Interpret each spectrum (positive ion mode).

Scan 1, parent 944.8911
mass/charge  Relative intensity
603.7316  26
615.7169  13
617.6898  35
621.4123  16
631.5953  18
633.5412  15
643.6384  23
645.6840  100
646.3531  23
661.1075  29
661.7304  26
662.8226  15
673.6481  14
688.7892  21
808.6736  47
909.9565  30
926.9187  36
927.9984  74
Tentative composition C61H118NO5+. RT = 73.0 min

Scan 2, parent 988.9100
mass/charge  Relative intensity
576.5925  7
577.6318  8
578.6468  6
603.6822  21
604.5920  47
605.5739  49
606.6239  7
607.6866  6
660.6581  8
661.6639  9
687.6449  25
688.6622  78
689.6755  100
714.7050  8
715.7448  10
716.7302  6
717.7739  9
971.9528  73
Tentative composition C63H120NO6+. The selected precursor is its M+2 isotope peak. RT = 72.5 min

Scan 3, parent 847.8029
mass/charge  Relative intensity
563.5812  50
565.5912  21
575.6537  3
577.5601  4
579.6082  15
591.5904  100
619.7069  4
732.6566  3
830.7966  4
Tentative composition C55H107O5+. This scan alone may not settle the call. RT = 72.7 min

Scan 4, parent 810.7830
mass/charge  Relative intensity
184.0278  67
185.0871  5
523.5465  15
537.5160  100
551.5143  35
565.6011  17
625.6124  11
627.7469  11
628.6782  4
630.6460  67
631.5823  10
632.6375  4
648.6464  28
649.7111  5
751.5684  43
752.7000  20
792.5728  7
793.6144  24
Tentative composition C51H104NO5+. This scan alone may not settle the call. RT = 71.9 min

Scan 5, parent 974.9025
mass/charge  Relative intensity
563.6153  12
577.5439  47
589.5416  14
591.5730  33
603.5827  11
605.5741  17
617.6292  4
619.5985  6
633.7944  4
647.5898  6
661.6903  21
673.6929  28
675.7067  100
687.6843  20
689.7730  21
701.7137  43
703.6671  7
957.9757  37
Tentative composition C62H120NO6+. RT = 73.1 min

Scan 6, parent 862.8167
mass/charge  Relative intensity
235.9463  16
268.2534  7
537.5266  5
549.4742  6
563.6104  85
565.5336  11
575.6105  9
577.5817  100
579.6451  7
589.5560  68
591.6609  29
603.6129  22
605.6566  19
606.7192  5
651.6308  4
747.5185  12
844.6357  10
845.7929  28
Tentative composition C55H108NO5+. This scan alone may not settle the call. RT = 72.3 min

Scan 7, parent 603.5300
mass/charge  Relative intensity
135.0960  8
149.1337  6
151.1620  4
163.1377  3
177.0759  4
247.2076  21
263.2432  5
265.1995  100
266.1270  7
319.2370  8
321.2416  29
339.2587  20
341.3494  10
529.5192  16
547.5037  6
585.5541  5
Tentative composition C39H71O4+. RT = 72.3 min

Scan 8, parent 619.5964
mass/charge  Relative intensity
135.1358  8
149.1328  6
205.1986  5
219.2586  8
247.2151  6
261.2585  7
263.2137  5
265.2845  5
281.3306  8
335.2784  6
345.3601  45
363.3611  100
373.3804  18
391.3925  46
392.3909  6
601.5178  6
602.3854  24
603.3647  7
Tentative composition C41H79O3+. RT = 73.2 min

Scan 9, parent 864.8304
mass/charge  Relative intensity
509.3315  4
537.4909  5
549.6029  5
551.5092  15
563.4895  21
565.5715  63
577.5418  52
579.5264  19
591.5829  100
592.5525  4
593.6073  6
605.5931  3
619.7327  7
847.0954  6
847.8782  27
Tentative composition C55H110NO5+. RT = 72.4 min

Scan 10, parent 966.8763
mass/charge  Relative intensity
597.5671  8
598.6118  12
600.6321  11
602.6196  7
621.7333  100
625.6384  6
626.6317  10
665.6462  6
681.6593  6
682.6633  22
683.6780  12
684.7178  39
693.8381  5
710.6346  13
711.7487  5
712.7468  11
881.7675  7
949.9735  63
Tentative composition C61H117NNaO5+. This ion alone may not settle the call. RT = 73.0 min

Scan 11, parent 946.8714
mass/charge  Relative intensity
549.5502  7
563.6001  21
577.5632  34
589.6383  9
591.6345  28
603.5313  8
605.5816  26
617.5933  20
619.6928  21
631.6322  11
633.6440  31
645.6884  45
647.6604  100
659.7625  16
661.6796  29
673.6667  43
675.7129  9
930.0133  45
Tentative composition C60H116NO6+. RT = 72.1 min

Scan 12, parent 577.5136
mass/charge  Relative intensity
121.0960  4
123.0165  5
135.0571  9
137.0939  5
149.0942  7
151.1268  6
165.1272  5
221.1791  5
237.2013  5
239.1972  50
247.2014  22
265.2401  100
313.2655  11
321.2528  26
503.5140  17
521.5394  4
Tentative composition C37H69O4+. This scan alone may not settle the call. RT = 72.7 min

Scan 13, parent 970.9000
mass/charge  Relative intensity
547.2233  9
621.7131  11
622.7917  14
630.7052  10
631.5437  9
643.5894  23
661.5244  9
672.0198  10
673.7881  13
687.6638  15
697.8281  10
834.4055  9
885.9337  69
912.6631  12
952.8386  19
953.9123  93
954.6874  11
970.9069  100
Tentative composition C63H118NO5+. The selected precursor is its M+2 isotope peak. RT = 73.4 min

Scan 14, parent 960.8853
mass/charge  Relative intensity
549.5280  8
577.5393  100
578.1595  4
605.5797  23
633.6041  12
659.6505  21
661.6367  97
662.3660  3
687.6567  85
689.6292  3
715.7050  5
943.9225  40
Composition C61H118NO6+; not identified further. This scan alone may not settle the call. RT = 72.4 min

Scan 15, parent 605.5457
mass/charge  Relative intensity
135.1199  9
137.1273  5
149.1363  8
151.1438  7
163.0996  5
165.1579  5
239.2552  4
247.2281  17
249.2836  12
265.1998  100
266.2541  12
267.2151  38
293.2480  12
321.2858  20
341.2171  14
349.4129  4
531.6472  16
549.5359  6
Tentative composition C39H73O4+. RT = 72.6 min

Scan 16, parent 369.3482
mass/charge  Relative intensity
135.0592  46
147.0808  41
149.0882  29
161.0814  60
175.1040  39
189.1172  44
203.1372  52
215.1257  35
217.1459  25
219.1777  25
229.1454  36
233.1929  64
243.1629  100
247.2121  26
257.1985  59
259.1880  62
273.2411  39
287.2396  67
Composition C27H45+; not identified further. This scan alone may not settle the call. Some main peaks are unassigned, so the spectrum may be mixed. RT = 72.2 min

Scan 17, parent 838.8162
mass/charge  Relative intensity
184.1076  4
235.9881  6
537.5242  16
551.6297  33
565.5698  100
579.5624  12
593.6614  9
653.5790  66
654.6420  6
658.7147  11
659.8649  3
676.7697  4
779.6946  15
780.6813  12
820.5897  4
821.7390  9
Composition C53H108NO5+; not identified further. This scan alone may not settle the call. Some main peaks are unassigned, so the spectrum may be mixed. RT = 73.4 min

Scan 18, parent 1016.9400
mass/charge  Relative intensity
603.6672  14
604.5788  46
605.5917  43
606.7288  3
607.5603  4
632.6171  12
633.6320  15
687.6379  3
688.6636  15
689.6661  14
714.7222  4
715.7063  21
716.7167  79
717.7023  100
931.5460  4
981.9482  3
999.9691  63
Tentative composition C65H124NO6+. The selected precursor is its M+2 isotope peak. RT = 73.5 min

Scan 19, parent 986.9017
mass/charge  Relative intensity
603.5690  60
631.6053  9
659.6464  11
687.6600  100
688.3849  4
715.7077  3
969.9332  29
Tentative composition C63H120NO6+. RT = 72.2 min.
Peak formulas, by exact mass: m/z 687.6600 C46H87O3+

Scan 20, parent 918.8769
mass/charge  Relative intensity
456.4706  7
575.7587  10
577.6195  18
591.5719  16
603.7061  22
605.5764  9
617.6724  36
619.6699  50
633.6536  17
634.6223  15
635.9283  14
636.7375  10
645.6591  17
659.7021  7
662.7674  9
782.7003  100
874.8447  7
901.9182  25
Tentative composition C59H116NO5+. RT = 73.1 min

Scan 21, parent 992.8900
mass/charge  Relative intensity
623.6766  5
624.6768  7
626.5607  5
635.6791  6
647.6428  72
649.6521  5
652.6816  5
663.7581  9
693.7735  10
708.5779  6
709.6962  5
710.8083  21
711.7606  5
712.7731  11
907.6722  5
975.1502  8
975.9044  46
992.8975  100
Tentative composition C65H118NO5+. This scan alone may not settle the call. RT = 72.9 min

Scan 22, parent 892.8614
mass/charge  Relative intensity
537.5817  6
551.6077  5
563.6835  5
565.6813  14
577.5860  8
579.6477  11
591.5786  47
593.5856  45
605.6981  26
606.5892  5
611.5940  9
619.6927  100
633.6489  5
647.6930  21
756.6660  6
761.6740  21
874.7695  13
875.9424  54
Tentative composition C57H114NO5+. RT = 73.6 min

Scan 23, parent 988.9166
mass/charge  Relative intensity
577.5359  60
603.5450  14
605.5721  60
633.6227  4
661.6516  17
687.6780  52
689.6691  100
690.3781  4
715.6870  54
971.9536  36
Tentative composition C63H122NO6+. RT = 73.5 min

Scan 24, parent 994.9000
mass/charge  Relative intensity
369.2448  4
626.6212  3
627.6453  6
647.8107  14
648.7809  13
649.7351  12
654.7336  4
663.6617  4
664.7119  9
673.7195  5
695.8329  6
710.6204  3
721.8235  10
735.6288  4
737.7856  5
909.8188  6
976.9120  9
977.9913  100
Tentative composition C65H118NO5+. The selected precursor is its M+2 isotope peak. RT = 72.8 min

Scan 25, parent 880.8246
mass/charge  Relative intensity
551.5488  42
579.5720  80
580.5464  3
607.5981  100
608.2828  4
C55H110NO6+; most likely C55H106O6 as [M+NH4]+. No structure assigned. RT = 73.0 min

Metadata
Sample origin: Homo sapiens
Acquired on: LTQ Orbitrap Velos
Preparation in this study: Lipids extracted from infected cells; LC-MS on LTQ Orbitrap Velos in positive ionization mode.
Sample metadata: method: lipidomics, positive ionization, LTQ Orbitrap Velos; dose: MOI 5; material: cells; strain: 2B4; treatment: mock infection; time: 36 h post-infection
Title: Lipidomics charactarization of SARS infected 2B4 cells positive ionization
